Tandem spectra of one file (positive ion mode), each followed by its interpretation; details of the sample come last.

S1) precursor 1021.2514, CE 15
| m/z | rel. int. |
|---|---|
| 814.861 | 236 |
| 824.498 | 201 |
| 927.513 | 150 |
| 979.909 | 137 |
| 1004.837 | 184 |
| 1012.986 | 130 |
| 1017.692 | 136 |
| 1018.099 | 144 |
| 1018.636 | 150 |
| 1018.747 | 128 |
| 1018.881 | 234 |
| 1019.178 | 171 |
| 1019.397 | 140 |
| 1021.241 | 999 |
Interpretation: Reads as multiply charged ion. This ion alone may not settle the call. The spectrum may be mixed. Observed at 14.6 min.

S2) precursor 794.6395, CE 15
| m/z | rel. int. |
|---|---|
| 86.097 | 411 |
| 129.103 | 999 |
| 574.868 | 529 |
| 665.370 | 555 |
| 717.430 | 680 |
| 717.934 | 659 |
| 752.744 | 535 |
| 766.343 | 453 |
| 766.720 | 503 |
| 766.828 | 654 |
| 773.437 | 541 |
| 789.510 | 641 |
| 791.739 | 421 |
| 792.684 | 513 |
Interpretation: No formula scored well. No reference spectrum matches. The spectrum may be mixed. Observed at 14.6 min.

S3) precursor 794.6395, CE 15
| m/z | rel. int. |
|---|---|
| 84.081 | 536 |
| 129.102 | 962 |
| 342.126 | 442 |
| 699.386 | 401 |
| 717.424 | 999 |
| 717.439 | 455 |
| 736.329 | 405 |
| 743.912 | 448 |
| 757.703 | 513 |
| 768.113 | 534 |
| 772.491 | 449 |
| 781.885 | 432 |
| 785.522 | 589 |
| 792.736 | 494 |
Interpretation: No formula scored well. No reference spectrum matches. The spectrum may be mixed. Observed at 14.7 min.

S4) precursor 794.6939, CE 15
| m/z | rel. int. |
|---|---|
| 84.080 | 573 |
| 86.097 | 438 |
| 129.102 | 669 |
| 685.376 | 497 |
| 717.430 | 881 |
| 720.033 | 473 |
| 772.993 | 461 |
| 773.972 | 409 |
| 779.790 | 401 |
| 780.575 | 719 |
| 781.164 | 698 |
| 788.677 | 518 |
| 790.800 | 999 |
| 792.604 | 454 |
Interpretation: No formula scored well. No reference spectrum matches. The spectrum may be mixed. Observed at 14.7 min.

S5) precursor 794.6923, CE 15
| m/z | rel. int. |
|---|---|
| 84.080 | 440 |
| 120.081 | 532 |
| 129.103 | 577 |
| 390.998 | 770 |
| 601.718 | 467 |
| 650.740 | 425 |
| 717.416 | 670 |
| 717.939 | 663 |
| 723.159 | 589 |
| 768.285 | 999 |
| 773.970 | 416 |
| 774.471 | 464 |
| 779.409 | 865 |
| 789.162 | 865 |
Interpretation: No formula scored well. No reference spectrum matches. The spectrum may be mixed. Observed at 14.7 min.

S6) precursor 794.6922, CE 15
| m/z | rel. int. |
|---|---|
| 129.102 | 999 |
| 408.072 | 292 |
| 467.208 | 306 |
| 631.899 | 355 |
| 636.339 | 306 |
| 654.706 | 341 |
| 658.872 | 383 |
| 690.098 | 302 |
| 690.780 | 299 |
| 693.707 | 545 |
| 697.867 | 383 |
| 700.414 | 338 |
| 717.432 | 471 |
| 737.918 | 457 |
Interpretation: No formula scored well. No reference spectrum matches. The spectrum may be mixed. Observed at 14.8 min.

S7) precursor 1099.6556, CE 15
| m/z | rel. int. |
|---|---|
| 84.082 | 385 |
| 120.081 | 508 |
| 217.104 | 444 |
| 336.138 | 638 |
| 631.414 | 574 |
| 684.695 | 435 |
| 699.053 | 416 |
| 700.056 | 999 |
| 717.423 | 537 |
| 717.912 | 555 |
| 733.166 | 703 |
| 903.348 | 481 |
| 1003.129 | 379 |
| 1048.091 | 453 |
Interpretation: No formula scored well. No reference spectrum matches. The spectrum may be mixed. Observed at 14.8 min.

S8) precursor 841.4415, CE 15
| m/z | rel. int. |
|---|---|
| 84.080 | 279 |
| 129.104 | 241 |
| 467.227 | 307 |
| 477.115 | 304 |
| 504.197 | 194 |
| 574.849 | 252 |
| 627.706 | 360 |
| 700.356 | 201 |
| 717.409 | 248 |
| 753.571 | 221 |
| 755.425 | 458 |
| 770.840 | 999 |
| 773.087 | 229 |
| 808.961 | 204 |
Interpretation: No formula scored well. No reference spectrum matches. The spectrum may be mixed. Observed at 14.8 min.

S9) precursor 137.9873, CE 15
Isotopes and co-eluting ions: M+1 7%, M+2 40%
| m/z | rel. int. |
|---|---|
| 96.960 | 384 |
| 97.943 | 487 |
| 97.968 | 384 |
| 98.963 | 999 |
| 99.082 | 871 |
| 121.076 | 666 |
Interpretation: Reads as inorganic or metal-containing ion. This scan alone may not settle the call. Observed at 14.8 min.

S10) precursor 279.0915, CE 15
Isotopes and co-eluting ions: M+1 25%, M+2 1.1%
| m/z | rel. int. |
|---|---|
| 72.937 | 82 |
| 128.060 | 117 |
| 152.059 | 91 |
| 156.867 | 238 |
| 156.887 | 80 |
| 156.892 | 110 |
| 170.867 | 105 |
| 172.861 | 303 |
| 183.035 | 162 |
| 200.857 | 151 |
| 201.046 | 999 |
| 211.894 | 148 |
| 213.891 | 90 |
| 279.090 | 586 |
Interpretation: Mass differences fit C6H6 to 201.046. [M+H]+ of C18H15OP; best candidate, uncertain: Triphenylphosphine oxide, O=P(c1ccccc1)(c1ccccc1)c1ccccc1. Observed at 14.9 min.

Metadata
Acquired on: Waters SYNAPT G2-S
